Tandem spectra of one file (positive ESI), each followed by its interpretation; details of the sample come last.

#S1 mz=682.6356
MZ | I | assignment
133.1016 | 20 | C10H13+
245.2296 | 21 | 
262.2472 | 61 | 
263.2388 | 39 | C18H31O+
280.2615 | 100 | C18H34NO+
283.1580 | 19 | 
298.2744 | 19 | C18H36NO2+
456.4098 | 20 | 
664.6190 | 95 | C42H82NO4+ (H2O lost)
665.6289 | 36 | 
Result: Likely formula C42H83NO5 ([M+H]+, ion C42H84NO5+). Confidence 0.80. Retention 11.8 min.

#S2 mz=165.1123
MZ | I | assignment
97.0621 | 11 | 
108.0792 | 12 | 
111.0919 | 11 | C6H11N2+ (C2H2N2 lost)
117.0573 | 13 | 
121.0859 | 10 | 
124.0874 | 100 | C6H10N3+ (C2H3N lost)
137.0644 | 13 | 
138.0577 | 13 | 
148.0868 | 29 | C8H10N3+ (NH3 lost)
152.0933 | 12 | 
Result: Tentative composition C8H13N4+. This spectrum alone may not be enough to confirm it. Confidence 0.52. Retention 12.2 min.

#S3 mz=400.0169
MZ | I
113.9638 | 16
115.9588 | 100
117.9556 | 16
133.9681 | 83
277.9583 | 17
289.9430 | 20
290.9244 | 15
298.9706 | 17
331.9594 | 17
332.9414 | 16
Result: Likely inorganic or metal-containing ion. This scan alone may not settle the call. Confidence 0.78. Retention 12.8 min.

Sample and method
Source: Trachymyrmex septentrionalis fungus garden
Instrument: maXis
Latitude and longitude as deposited: 34.41 N, 78.98 W
Method: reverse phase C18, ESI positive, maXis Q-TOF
Extract: dichloromethane-methanol 2:1
Material: fungus garden
Study: IIN - Fungus-growing T. septentrionalis Gardens Extracts LC-MS/MS
